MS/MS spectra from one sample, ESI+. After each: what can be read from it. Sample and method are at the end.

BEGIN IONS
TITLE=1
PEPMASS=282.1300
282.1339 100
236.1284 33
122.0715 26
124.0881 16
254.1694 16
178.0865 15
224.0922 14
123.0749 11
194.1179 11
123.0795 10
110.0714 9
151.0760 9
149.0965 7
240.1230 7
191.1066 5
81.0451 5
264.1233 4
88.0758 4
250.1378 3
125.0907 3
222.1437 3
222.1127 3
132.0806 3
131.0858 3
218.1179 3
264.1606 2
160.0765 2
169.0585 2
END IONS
By mass alone: 132.0806 C9H10N+, 131.0858 C10H11+, 88.0758 C4H10NO+, 81.0451 C4H5N2+. Retention 1.7 min.

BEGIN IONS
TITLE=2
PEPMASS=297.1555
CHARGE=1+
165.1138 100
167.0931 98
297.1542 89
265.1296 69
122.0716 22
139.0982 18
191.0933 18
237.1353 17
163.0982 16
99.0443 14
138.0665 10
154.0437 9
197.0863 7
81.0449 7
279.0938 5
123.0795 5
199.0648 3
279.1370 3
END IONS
Mass differences fit CH4O to 265.1296, C2H4O2 to 237.1353, C5H8O4 to 165.1138. By mass alone: 167.0931 C7H11N4O+, 165.1138 C8H13N4+, 163.0982 C8H11N4+, 139.0982 C6H11N4+, 138.0665 C6H8N3O+, 122.0716 C6H8N3+, 81.0449 C4H5N2+. Ranked ion formulas (unconfirmed): C13H21N4O4+ (score 0.28, explains 82%). Retention 1.7 min.

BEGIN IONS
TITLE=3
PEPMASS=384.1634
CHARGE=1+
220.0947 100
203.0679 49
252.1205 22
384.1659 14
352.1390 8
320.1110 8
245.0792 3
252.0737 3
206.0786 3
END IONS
Best ion formula, uncertain: C16H27NNaO8+. This ion alone may not settle the call. Retention 1.7 min.
Assigned peaks: m/z 203.0679 C10H12NaO3+; m/z 220.0947 C10H15NNaO3+; m/z 252.1205 C11H19NNaO4+; m/z 384.1659 precursor

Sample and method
Organism or sample type: Pseudo-nitzschia galaxiae
MS platform: Q-Exactive
Extract: unfiltered
Material: culture dissolved organic matter
Study: Pseudonitzschia Metabolomes
Accession: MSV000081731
